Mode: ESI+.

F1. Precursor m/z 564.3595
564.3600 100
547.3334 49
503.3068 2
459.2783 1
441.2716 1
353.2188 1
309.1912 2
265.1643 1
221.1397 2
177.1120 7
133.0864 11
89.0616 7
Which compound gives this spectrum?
Losses from the precursor: NH3 to 547.3334. [M+NH4]+ of C24H50O13, probably dodecaethylene glycol, OCCOCCOCCOCCOCCOCCOCCOCCOCCOCCOCCOCCO. Class: Organooxygen compounds. (p = 0.80). Retention time: 0.3 min.
Ranked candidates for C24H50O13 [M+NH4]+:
  dodecaethylene glycol, OCCOCCOCCOCCOCCOCCOCCOCCOCCOCCOCCOCCO, p=0.80
  not listed, p=0.20

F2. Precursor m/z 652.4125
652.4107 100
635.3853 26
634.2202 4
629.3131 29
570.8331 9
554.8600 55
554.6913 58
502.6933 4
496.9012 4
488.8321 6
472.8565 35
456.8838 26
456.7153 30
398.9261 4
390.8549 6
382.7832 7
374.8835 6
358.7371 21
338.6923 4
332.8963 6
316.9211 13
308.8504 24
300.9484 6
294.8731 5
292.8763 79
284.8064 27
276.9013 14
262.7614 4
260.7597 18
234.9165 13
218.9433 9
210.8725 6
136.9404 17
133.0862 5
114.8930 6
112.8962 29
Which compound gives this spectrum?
Losses from the precursor: NH3 to 635.3853. Composition C28H62NO15+; not identified further. This scan alone may not settle the call. Some main peaks are unassigned, so the spectrum may be mixed. Retention time: 0.4 min.

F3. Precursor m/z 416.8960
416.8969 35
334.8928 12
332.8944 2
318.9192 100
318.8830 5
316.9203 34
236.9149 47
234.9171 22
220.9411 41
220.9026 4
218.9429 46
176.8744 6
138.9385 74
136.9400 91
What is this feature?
Likely inorganic or metal-containing ion. (p = 0.80). Retention time: 0.4 min.

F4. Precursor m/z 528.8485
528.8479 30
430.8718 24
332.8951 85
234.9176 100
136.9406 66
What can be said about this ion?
Likely inorganic or metal-containing ion. (p = 0.80). Retention time: 0.4 min.

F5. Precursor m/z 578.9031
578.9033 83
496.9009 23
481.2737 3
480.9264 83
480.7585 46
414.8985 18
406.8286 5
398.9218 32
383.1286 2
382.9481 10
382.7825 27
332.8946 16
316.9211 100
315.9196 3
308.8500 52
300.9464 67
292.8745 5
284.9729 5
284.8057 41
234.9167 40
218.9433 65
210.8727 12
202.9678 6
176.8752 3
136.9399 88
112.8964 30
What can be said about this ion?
Likely inorganic or metal-containing ion. (p = 0.80). Retention time: 0.4 min.

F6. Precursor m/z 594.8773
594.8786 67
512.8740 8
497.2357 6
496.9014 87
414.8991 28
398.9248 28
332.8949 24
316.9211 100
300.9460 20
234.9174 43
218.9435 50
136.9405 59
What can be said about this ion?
Likely inorganic or metal-containing ion. (p = 0.80). Retention time: 0.4 min.

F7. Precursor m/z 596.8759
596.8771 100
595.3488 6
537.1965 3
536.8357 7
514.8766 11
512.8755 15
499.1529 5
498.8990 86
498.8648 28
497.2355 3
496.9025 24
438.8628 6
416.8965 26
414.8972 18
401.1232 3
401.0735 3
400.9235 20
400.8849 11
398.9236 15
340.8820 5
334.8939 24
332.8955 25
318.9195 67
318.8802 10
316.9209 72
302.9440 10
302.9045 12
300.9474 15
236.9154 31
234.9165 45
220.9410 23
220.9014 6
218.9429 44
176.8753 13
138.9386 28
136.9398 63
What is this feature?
Likely inorganic or metal-containing ion. (p = 0.80). Retention time: 0.4 min.

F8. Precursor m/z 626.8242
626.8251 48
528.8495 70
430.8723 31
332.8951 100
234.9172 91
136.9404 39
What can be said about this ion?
Likely inorganic or metal-containing ion. (p = 0.80). Retention time: 0.4 min.

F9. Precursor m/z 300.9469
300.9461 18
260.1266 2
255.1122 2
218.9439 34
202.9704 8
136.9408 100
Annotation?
Likely inorganic or metal-containing ion. (p = 0.80). Retention time: 0.4 min.

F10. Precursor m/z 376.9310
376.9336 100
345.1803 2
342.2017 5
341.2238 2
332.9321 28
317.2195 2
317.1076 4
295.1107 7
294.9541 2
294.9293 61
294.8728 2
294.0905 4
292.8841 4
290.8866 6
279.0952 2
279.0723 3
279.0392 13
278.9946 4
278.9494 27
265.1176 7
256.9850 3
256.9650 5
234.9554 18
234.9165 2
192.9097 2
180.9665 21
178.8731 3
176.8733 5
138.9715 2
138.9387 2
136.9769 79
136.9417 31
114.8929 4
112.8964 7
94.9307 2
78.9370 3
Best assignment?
Likely inorganic or metal-containing ion. (p = 0.80). Retention time: 0.4 min.

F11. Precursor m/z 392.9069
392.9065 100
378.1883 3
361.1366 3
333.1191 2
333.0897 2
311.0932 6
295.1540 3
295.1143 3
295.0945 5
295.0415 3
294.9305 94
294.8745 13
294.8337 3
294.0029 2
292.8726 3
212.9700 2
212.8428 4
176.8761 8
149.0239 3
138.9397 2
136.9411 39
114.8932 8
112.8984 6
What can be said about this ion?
Likely inorganic or metal-containing ion. (p = 0.80). Retention time: 0.4 min.

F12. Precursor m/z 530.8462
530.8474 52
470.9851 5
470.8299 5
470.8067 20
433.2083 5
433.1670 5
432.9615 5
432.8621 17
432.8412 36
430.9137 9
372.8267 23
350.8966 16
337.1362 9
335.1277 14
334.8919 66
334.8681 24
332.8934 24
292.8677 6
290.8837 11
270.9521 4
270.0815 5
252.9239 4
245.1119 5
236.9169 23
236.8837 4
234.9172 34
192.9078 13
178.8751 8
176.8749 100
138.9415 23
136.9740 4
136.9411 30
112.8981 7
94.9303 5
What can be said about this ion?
Likely inorganic or metal-containing ion. This scan alone may not settle the call. (p = 0.68). Retention time: 0.4 min.

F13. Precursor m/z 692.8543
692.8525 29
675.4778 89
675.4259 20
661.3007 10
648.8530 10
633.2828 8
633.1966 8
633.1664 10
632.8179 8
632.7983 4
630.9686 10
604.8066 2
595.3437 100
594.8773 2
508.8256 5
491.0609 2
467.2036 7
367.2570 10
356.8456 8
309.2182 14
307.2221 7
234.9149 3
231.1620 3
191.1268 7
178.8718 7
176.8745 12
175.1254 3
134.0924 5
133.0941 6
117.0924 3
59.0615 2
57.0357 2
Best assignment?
Likely inorganic or metal-containing ion. This scan alone may not settle the call. (p = 0.75). Retention time: 0.5 min.

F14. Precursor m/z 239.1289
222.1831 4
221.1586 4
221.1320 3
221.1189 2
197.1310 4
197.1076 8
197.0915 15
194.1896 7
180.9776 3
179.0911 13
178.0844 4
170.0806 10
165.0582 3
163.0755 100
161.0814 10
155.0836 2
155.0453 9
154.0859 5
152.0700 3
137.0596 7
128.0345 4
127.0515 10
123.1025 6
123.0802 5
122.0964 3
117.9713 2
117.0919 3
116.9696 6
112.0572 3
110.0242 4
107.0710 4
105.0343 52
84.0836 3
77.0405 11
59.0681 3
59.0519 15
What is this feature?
Losses from the precursor: C6H6 to 161.0814. Ranked ion formulas (unconfirmed): C13H19O4+ (score 0.70, explains 40%). If right, neutral C13H18O4, [M+H]+. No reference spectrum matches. Retention time: 0.5 min.

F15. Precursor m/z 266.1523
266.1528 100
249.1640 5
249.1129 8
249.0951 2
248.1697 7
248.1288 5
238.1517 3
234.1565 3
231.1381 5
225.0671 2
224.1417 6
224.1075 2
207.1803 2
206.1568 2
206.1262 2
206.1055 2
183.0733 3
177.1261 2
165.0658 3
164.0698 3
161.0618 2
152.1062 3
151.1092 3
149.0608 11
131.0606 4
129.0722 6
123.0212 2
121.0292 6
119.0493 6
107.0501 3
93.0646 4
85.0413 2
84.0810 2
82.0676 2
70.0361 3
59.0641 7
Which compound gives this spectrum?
Losses from the precursor: C2H2O to 224.1417. Ion formula probably C13H25KNO2+. Another ion of the same compound would help confirm this. Retention time: 0.5 min.

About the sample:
Species: Homo sapiens
Material: white subcutaneous adipose tissue
Method: QTOF positive mode
Study: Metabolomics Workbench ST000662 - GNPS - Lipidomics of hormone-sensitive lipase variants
